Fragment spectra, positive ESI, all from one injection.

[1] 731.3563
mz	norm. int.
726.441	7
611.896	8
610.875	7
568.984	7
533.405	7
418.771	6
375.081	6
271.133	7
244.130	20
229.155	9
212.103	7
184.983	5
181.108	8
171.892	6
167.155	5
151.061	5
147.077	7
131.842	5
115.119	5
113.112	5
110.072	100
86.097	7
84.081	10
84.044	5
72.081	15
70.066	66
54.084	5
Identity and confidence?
C34H51N8O8S+; most likely C34H50N8O8S as [M+H]+. No structure assigned. Class: Carboxylic acids and derivatives. This scan alone may not settle the call. (p = 0.91). tR 137 s.
Peak assignments: 244.130 C10H18N3O4+; 229.155 C11H21N2O3+; 212.103 C9H14N3O3+; 181.108 C8H13N4O+; 167.155 C10H19N2+; 151.061 C5H11O5+; 147.077 C5H11N2O3+; 110.072 C5H8N3+; 86.097 C5H12N+; 84.081 C5H10N+; 84.044 C4H6NO+; 72.081 C4H10N+; 70.066 C4H8N+

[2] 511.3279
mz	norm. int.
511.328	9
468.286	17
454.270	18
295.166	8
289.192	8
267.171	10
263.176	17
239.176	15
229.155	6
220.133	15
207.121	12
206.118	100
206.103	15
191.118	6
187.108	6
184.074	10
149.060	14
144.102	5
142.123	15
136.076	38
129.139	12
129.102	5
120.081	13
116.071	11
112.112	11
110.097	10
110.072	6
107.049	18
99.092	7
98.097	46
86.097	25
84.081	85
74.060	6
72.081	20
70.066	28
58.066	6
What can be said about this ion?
Fragments with one fitting formula: 144.102 C7H14NO2+, 142.123 C8H16NO+, 136.076 C8H10NO+, 129.139 C7H17N2+, 129.102 C6H13N2O+, 120.081 C8H10N+, 116.071 C5H10NO2+, 112.112 C7H14N+, 110.097 C7H12N+, 110.072 C5H8N3+, 107.049 C7H7O+, 99.092 C5H11N2+, 98.097 C6H12N+, 86.097 C5H12N+, 84.081 C5H10N+, 74.060 C3H8NO+, 72.081 C4H10N+, 70.066 C4H8N+, 58.066 C3H8N+. tR 156 s.

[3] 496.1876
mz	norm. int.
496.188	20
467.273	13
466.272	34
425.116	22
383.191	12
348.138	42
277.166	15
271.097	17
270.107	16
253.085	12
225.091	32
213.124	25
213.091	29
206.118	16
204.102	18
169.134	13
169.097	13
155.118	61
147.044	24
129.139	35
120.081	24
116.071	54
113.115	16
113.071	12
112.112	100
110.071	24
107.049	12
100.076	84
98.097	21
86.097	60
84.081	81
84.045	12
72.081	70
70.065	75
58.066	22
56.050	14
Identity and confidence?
Formula candidates: C29H26N3O5+, score 0.39. Fragments with one fitting formula: 169.134 C9H17N2O+, 169.097 C8H13N2O2+, 155.118 C8H15N2O+, 129.139 C7H17N2+, 120.081 C8H10N+, 116.071 C5H10NO2+, 113.071 C5H9N2O+, 112.112 C7H14N+, 110.071 C5H8N3+, 107.049 C7H7O+, 100.076 C5H10NO+, 98.097 C6H12N+, 86.097 C5H12N+, 84.081 C5H10N+, 84.045 C4H6NO+, 72.081 C4H10N+, 70.065 C4H8N+, 58.066 C3H8N+, 56.050 C3H6N+. tR 150 s.

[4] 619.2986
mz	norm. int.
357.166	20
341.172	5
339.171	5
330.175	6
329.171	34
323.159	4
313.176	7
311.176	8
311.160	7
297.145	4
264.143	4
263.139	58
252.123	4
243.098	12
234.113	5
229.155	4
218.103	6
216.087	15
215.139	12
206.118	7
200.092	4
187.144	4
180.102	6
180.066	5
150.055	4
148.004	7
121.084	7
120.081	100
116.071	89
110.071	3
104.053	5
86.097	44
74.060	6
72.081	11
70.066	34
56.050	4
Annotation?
Formula candidates: C30H43N4O10+, score 0.18. Fragments with one fitting formula: 120.081 C8H10N+, 116.071 C5H10NO2+, 86.097 C5H12N+, 74.060 C3H8NO+, 72.081 C4H10N+, 70.066 C4H8N+. tR 185 s.

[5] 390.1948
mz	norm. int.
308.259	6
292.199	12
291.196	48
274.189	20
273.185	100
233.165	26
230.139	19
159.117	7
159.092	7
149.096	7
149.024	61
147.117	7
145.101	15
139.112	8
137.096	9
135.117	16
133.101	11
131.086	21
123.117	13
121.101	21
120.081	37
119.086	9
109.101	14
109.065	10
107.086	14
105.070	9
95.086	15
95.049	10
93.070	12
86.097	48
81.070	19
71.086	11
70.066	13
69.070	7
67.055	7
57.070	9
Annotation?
Formula candidates: C21H29ClN3O2+, score 0.20. Fragments with one fitting formula: 159.117 C12H15+, 159.092 C10H11N2+, 149.096 C10H13O+, 147.117 C11H15+, 145.101 C11H13+, 139.112 C9H15O+, 137.096 C9H13O+, 135.117 C10H15+, 133.101 C10H13+, 131.086 C10H11+, 123.117 C9H15+, 120.081 C8H10N+, 119.086 C9H11+, 109.101 C8H13+, 109.065 C7H9O+, 107.086 C8H11+, 105.070 C8H9+, 95.086 C7H11+, 95.049 C6H7O+, 93.070 C7H9+, 86.097 C5H12N+, 81.070 C6H9+, 71.086 C5H11+, 70.066 C4H8N+, 69.070 C5H9+, 67.055 C5H7+. tR 177 s.

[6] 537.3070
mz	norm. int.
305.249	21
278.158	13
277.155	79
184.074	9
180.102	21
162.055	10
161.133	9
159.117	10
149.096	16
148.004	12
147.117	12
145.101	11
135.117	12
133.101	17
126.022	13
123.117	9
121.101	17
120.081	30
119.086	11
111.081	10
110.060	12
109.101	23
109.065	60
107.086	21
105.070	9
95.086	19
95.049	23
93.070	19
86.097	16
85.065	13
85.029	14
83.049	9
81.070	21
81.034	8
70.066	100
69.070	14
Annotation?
Fragments with one fitting formula: 161.133 C12H17+, 159.117 C12H15+, 149.096 C10H13O+, 147.117 C11H15+, 145.101 C11H13+, 135.117 C10H15+, 133.101 C10H13+, 123.117 C9H15+, 120.081 C8H10N+, 119.086 C9H11+, 111.081 C7H11O+, 110.060 C6H8NO+, 109.101 C8H13+, 109.065 C7H9O+, 107.086 C8H11+, 105.070 C8H9+, 95.086 C7H11+, 95.049 C6H7O+, 93.070 C7H9+, 86.097 C5H12N+, 85.065 C5H9O+, 85.029 C4H5O2+, 83.049 C5H7O+, 81.070 C6H9+, 81.034 C5H5O+, 70.066 C4H8N+, 69.070 C5H9+. tR 211 s.

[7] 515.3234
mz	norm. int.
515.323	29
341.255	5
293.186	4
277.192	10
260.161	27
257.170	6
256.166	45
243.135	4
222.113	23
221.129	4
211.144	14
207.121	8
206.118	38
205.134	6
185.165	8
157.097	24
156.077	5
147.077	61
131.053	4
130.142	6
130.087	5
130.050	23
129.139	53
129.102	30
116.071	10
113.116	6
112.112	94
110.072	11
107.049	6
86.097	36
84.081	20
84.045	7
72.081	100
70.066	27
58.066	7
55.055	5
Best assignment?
C28H43N4O5+; most likely C28H42N4O5 as [M+H]+. No structure assigned. Class: Phenols. This scan alone may not settle the call. (p = 0.71). tR 130 s.
Peak assignments: 515.323 C28H43N4O5+ (precursor); 341.255 C17H33N4O3+; 277.192 C16H25N2O2+; 260.161 C11H22N3O4+; 256.166 C12H22N3O3+; 243.135 C11H19N2O4+; 222.113 C12H16NO3+; 221.129 C12H17N2O2+; 211.144 C11H19N2O2+; 206.118 C12H16NO2+; 205.134 C12H17N2O+; 185.165 C10H21N2O+; 157.097 C7H13N2O2+; 156.077 C6H10N3O2+; 147.077 C5H11N2O3+; 130.087 C6H12NO2+; 130.050 C5H8NO3+; 129.139 C7H17N2+; 129.102 C6H13N2O+; 116.071 C5H10NO2+; 112.112 C7H14N+; 110.072 C5H8N3+; 107.049 C7H7O+; 86.097 C5H12N+; 84.081 C5H10N+; 84.045 C4H6NO+; 72.081 C4H10N+; 70.066 C4H8N+; 58.066 C3H8N+; 55.055 C4H7+

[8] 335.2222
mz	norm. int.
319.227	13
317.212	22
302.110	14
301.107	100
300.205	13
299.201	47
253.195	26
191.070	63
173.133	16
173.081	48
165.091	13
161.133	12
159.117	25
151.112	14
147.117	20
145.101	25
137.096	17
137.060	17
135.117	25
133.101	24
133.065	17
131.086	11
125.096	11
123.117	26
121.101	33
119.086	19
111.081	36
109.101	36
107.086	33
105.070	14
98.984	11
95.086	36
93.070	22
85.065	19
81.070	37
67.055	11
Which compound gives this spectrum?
Composition C20H31O4+; not identified further. (p = 1.00). tR 180 s.
Peak assignments: 317.212 C20H29O3+ (H2O lost); 299.201 C20H27O2+ (2 H2O lost); 253.195 C19H25+ (CH6O4 lost); 191.070 C11H11O3+; 173.133 C13H17+; 173.081 C8H13O4+; 165.091 C10H13O2+; 161.133 C12H17+; 159.117 C12H15+; 151.112 C10H15O+; 147.117 C11H15+; 145.101 C11H13+; 137.096 C9H13O+; 137.060 C8H9O2+; 135.117 C10H15+; 133.101 C10H13+; 133.065 C9H9O+; 131.086 C10H11+; 125.096 C8H13O+; 123.117 C9H15+; 119.086 C9H11+; 111.081 C7H11O+; 109.101 C8H13+; 107.086 C8H11+; 105.070 C8H9+; 95.086 C7H11+; 93.070 C7H9+; 85.065 C5H9O+; 81.070 C6H9+; 67.055 C5H7+

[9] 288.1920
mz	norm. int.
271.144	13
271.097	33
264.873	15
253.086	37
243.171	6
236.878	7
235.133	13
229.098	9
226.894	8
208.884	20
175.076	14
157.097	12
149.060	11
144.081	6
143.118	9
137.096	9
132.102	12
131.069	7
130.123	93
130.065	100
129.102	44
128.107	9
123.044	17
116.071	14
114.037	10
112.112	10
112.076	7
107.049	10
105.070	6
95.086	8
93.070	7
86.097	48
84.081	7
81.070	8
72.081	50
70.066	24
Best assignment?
C13H26N3O4+; most likely C13H25N3O4 as [M+H]+. No structure assigned. This scan alone may not settle the call. (p = 0.93). tR 125 s.
Peak assignments: 243.171 C12H23N2O3+ (CH3NO lost); 157.097 C7H13N2O2+; 149.060 C9H9O2+; 144.081 C10H10N+; 143.118 C7H15N2O+; 137.096 C9H13O+; 132.102 C6H14NO2+; 130.123 C7H16NO+; 130.065 C9H8N+; 129.102 C6H13N2O+; 128.107 C7H14NO+; 123.044 C7H7O2+; 116.071 C5H10NO2+; 112.112 C7H14N+; 112.076 C6H10NO+; 107.049 C7H7O+; 105.070 C8H9+; 95.086 C7H11+; 93.070 C7H9+; 86.097 C5H12N+; 84.081 C5H10N+; 81.070 C6H9+; 72.081 C4H10N+; 70.066 C4H8N+

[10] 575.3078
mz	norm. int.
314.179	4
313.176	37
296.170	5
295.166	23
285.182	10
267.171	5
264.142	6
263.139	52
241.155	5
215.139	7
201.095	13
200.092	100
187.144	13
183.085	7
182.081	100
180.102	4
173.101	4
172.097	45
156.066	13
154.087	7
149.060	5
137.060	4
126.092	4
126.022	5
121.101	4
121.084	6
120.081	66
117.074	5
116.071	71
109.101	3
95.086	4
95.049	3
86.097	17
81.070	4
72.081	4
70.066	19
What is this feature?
Formula candidates: C29H43N4O8+, score 0.21. Fragments with one fitting formula: 172.097 C8H14NO3+, 156.066 C7H10NO3+, 154.087 C8H12NO2+, 120.081 C8H10N+, 116.071 C5H10NO2+, 86.097 C5H12N+, 70.066 C4H8N+. tR 194 s.

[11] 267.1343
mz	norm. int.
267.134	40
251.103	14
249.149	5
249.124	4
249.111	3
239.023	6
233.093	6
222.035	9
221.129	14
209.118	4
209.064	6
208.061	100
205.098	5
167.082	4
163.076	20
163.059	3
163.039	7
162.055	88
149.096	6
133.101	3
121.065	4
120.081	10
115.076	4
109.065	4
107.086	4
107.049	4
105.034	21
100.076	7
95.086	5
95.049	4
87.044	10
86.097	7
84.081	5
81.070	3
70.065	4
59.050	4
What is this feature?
Ion formula probably C13H19N2O4+. The call may need more than this one scan. (p = 0.57). tR 109 s.
Peak assignments: 267.134 C13H19N2O4+ (precursor); 251.103 C12H15N2O4+ (CH4 lost); 249.124 C13H17N2O3+ (H2O lost); 233.093 C12H13N2O3+ (CH6O lost); 221.129 C12H17N2O2+ (CH2O2 lost); 209.118 C12H17O3+ (CH2N2O lost); 208.061 C10H10NO4+ (C3H9N lost); 205.098 C11H13N2O2+ (C2H6O2 lost); 167.082 C8H11N2O2+; 163.076 C10H11O2+; 163.039 C9H7O3+; 162.055 C9H8NO2+; 149.096 C10H13O+; 121.065 C8H9O+; 120.081 C8H10N+; 109.065 C7H9O+; 107.049 C7H7O+; 105.034 C7H5O+; 100.076 C5H10NO+; 95.086 C7H11+; 87.044 C4H7O2+; 86.097 C5H12N+; 84.081 C5H10N+; 70.065 C4H8N+; 59.050 C3H7O+

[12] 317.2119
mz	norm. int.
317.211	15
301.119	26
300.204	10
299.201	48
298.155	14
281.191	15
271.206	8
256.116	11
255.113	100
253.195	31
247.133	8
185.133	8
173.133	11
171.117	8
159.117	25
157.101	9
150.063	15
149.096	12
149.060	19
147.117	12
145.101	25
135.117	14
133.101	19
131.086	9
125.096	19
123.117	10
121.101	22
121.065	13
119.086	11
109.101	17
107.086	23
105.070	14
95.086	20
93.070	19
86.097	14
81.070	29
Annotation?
Precursor loses H2O to 299.201, 2 H2O to 281.191, CH2O2 + H2O to 253.195. Fragments with one fitting formula: 173.133 C13H17+, 171.117 C13H15+, 159.117 C12H15+, 157.101 C12H13+, 149.096 C10H13O+, 147.117 C11H15+, 145.101 C11H13+, 135.117 C10H15+, 133.101 C10H13+, 131.086 C10H11+, 125.096 C8H13O+, 123.117 C9H15+, 121.065 C8H9O+, 119.086 C9H11+, 109.101 C8H13+, 107.086 C8H11+, 105.070 C8H9+, 95.086 C7H11+, 93.070 C7H9+, 86.097 C5H12N+, 81.070 C6H9+. tR 180 s.

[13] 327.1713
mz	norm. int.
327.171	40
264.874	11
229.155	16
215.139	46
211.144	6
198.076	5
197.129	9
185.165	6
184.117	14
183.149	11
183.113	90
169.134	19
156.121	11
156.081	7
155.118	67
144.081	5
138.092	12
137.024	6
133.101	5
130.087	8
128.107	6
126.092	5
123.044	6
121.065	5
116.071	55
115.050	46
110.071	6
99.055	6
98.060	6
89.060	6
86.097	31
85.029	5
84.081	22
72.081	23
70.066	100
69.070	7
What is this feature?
Formula candidates: C19H23N2O3+, score 0.41. Fragments with one fitting formula: 169.134 C9H17N2O+, 156.081 C11H10N+, 155.118 C8H15N2O+, 144.081 C10H10N+, 138.092 C8H12NO+, 130.087 C6H12NO2+, 128.107 C7H14NO+, 126.092 C7H12NO+, 123.044 C7H7O2+, 121.065 C8H9O+, 116.071 C5H10NO2+, 115.050 C4H7N2O2+, 110.071 C5H8N3+, 99.055 C4H7N2O+, 98.060 C5H8NO+, 89.060 C4H9O2+, 86.097 C5H12N+, 84.081 C5H10N+, 72.081 C4H10N+, 70.066 C4H8N+, 69.070 C5H9+. tR 130 s.

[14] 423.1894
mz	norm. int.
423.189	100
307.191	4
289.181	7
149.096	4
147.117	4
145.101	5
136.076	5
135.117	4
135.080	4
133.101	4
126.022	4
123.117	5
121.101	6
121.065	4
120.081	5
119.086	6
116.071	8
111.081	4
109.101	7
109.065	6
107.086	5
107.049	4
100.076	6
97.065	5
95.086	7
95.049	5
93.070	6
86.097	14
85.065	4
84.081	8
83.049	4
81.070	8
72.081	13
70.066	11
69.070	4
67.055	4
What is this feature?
C22H28N2NaO5+; most likely C22H28N2O5 as [M+Na]+. No structure assigned. This ion alone may not settle the call. (p = 0.80). tR 162 s.
Peak assignments: 423.189 C22H28N2NaO5+ (precursor); 307.191 C18H27O4+; 289.181 C18H25O3+; 149.096 C10H13O+; 147.117 C11H15+; 145.101 C11H13+; 136.076 C8H10NO+; 135.117 C10H15+; 135.080 C9H11O+; 133.101 C10H13+; 123.117 C9H15+; 121.065 C8H9O+; 120.081 C8H10N+; 119.086 C9H11+; 116.071 C5H10NO2+; 111.081 C7H11O+; 109.101 C8H13+; 109.065 C7H9O+; 107.086 C8H11+; 107.049 C7H7O+; 100.076 C5H10NO+; 97.065 C6H9O+; 95.086 C7H11+; 95.049 C6H7O+; 93.070 C7H9+; 86.097 C5H12N+; 85.065 C5H9O+; 84.081 C5H10N+; 83.049 C5H7O+; 81.070 C6H9+; 72.081 C4H10N+; 70.066 C4H8N+; 69.070 C5H9+; 67.055 C5H7+

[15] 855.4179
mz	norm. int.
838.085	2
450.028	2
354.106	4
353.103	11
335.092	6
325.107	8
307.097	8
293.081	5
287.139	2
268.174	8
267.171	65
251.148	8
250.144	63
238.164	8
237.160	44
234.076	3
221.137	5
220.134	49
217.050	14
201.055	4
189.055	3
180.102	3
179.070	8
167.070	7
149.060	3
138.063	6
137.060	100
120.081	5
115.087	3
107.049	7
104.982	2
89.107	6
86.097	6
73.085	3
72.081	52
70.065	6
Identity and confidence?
Fragments with one fitting formula: 137.060 C8H9O2+, 120.081 C8H10N+, 107.049 C7H7O+, 89.107 C4H13N2+, 86.097 C5H12N+, 72.081 C4H10N+, 70.065 C4H8N+. tR 212 s.

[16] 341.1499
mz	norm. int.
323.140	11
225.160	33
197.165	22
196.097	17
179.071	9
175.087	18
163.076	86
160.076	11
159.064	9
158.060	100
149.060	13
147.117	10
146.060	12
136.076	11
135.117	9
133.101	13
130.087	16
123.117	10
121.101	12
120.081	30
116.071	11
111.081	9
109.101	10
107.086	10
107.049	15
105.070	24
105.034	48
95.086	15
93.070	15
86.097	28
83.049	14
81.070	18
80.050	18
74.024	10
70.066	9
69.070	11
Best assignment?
C19H21N2O4+; most likely C19H20N2O4 as [M+H]+. No structure assigned. This scan alone may not settle the call. (p = 0.79). tR 160 s.
Structure candidates for C19H20N2O4 [M+H]+, most likely first: O=C(CCc1ccc(O)c(O)c1)NCCc1c[nH]c2ccc(O)cc12: 33%; O=C(CCc1ccc(O)c(O)c1)NCCc1c[nH]c2c(O)cccc12: 4%; other: 63%
Peak assignments: 323.140 C19H19N2O3+ (H2O lost); 196.097 C10H14NO3+; 179.071 C10H11O3+; 175.087 C10H11N2O+; 163.076 C10H11O2+; 160.076 C10H10NO+; 158.060 C10H8NO+; 149.060 C9H9O2+; 147.117 C11H15+; 146.060 C9H8NO+; 136.076 C8H10NO+; 135.117 C10H15+; 133.101 C10H13+; 130.087 C6H12NO2+; 123.117 C9H15+; 120.081 C8H10N+; 116.071 C5H10NO2+; 111.081 C7H11O+; 109.101 C8H13+; 107.086 C8H11+; 107.049 C7H7O+; 105.070 C8H9+; 105.034 C7H5O+; 95.086 C7H11+; 93.070 C7H9+; 86.097 C5H12N+; 83.049 C5H7O+; 81.070 C6H9+; 80.050 C5H6N+; 74.024 C2H4NO2+; 70.066 C4H8N+; 69.070 C5H9+

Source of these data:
Organism: Mus musculus
Acquired on: Q Exactive
Preparation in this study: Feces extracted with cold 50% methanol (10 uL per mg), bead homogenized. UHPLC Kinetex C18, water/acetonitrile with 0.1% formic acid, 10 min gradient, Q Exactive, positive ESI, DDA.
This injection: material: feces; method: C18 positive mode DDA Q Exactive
Title: Maternal Infant Mouse Antibiotics
